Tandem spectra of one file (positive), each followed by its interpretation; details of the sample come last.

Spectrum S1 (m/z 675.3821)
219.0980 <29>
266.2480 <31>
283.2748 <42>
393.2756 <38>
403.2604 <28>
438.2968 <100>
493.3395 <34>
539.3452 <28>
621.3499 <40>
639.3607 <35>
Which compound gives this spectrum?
Losses from the precursor: 2 H2O to 639.3607, 3 H2O to 621.3499. Ranked ion formulas (unconfirmed): C31H55N4O12+, score 0.17. Observed at 316 s.

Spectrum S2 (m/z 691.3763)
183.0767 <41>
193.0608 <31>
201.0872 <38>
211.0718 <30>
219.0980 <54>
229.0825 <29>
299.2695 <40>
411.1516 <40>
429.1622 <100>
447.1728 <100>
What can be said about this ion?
No confident match or formula. Observed at 335 s.

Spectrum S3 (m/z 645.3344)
183.0766 <69> [C8H11N2O3+]
193.0609 <36> [C9H9N2O3+]
201.0871 <65> [C8H13N2O4+]
219.0978 <81> [C8H15N2O5+]
229.0822 <49> [C9H13N2O5+]
271.2382 <49> [C15H31N2O2+]
284.1244 <48> [C12H18N3O5+]
411.1515 <60> [C17H23N4O8+]
429.1620 <100> [C17H25N4O9+]
447.1725 <89> [C17H27N4O10+]
Annotation?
Likely formula C29H48N4O12 ([M+H]+, ion C29H49N4O12+). (p = 0.82). Observed at 336 s.
Possible structures for C29H48N4O12 [M+H]+ (probability): CCCCCCCCCC=CC(=O)N(O)CCCNC(=O)CC(O)(CC(=O)NCCC(NC(=O)CCC(=O)O)C(=O)O)C(=O)O (in silico) (19%) | other (81%)

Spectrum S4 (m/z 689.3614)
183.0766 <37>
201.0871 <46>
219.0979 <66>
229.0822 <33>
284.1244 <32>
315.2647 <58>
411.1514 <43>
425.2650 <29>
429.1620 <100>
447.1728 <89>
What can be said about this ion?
No confident match or formula. Observed at 346 s.

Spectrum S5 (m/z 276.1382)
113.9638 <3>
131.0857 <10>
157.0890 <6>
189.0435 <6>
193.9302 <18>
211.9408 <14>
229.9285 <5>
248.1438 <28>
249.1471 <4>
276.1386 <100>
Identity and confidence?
Losses from the precursor: CO to 248.1438. Small ions: 131.0857 C10H11+. Observed at 349 s.

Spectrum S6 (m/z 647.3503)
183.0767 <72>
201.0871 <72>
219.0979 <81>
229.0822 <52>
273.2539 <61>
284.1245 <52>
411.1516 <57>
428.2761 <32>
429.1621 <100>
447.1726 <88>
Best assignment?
Unknown. Observed at 361 s.

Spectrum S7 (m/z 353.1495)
123.0805 <1>
325.1551 <96> [C19H21N2O3+ (CO lost)]
326.1585 <11>
353.1500 <100> [precursor]
What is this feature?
Likely formula C20H20N2O4 ([M+H]+, ion C20H21N2O4+). (p = 0.83). Observed at 366 s.

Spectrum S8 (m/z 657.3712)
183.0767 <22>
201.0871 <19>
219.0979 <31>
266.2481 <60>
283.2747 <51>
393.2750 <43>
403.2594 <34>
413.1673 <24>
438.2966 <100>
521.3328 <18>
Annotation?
Ranked ion formulas (unconfirmed): C31H53N4O11+, score 0.85. If right, neutral C31H52N4O11, [M+H]+. Under C31H53N4O11+: assigned ions: 438.2966 C23H40N3O5+, 413.1673 C17H25N4O8+, 403.2594 C23H35N2O4+, 393.2750 C22H37N2O4+, 283.2747 C17H35N2O+, 266.2481 C17H32NO+, 219.0979 C8H15N2O5+, 201.0871 C8H13N2O4+, 183.0767 C8H11N2O3+. Observed at 378 s.

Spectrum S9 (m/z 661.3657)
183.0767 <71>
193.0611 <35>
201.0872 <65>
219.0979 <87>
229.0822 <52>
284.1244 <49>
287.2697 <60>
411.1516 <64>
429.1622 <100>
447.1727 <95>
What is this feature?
No confident match or formula. Observed at 379 s.

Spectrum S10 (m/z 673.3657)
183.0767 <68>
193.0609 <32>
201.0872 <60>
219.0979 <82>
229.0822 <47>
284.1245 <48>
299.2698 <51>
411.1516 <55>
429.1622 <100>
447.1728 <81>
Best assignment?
Not annotated. Observed at 386 s.

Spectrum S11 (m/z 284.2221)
102.0552 <50> [C4H8NO2+]
109.1014 <22> [C8H13+]
113.0599 <4> [C6H9O2+]
123.0806 <6> [C8H11O+]
123.1170 <5> [C9H15+]
165.1640 <3> [C12H21+]
183.1745 <16> [C12H23O+]
238.2174 <7> [C15H28NO+ (CH2O2 lost)]
266.2115 <6> [C16H28NO2+ (H2O lost)]
284.2226 <100> [precursor]
What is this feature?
Tentatively C12-homoserine lactone, CCCCCCCCCCCC(=O)NC1CCOC1=O or a related isomer (C16H29NO3, [M+H]+). (p = 0.52). Observed at 391 s.
Possible structures for C16H29NO3 [M+H]+ (probability): C12-homoserine lactone, CCCCCCCCCCCC(=O)NC1CCOC1=O (52%) | 2-(dodecanoylamino)but-2-enoic acid, CC=C(NC(=O)CCCCCCCCCCC)C(=O)O (5%) | 4-methyl-2-undecyl-5H-1,3-oxazole-4-carboxylic acid, CCCCCCCCCCCC1=NC(C)(C(=O)O)CO1 (3%) | other (40%)

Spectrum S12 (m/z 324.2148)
101.0598 <8> [C5H9O2+]
112.0508 <8>
113.0599 <9> [C6H9O2+]
121.1013 <14> [C9H13+]
123.0806 <19> [C8H11O+]
137.0961 <11> [C9H13O+]
142.0477 <13> [C4H9NNaO3+]
283.1157 <15>
308.2952 <19>
324.2149 <100> [precursor]
Identity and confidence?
Best ion formula, uncertain: C16H31NNaO4+. This ion alone may not settle the call. (p = 0.78). Observed at 392 s.

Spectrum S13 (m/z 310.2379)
102.0551 <62> [C4H8NO2+]
107.0856 <8> [C8H11+]
109.1014 <23> [C8H13+]
121.1013 <23> [C9H13+]
123.0416 <10>
123.0806 <17> [C8H11O+]
135.1169 <16> [C10H15+]
191.1797 <25> [C14H23+]
209.1904 <19> [C14H25O+]
310.2381 <100> [precursor]
Best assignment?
Probably FA 14:1 amide of homoserine lactone, C18H31NO3, as [M+H]+. (p = 0.72). Observed at 415 s.

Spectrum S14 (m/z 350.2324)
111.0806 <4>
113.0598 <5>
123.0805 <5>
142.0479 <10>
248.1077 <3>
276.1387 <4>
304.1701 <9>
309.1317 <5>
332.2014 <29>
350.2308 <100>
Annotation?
Small ions: 123.0805 C8H11O+, 113.0598 C6H9O2+, 111.0806 C7H11O+. Observed at 415 s.

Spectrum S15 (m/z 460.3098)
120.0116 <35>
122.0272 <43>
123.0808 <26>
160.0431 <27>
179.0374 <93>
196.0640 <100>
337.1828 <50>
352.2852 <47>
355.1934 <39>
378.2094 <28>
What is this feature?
Ranked ion formulas (unconfirmed): C24H46NO5S+, score 0.64. Under C24H46NO5S+: main product ions: 352.2852 C21H38NO3+, 196.0640 C6H14NO4S+, 179.0374 C6H11O4S+, 160.0431 C6H10NO2S+, 123.0808 C8H11O+, 122.0272 C3H8NO2S+, 120.0116 C3H6NO2S+. Observed at 467 s.

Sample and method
Organism or sample type: Streptomyces sp. CF124
Mass spectrometer: Q Exactive
This injection: material: culture supernatant; strain: Streptomyces sp. CF124; method: C18 reverse phase, positive mode, Q Exactive; extract: methanol-water (1:1); medium: R2A
Data set: Populus trees 153 microbial isolates
MassIVE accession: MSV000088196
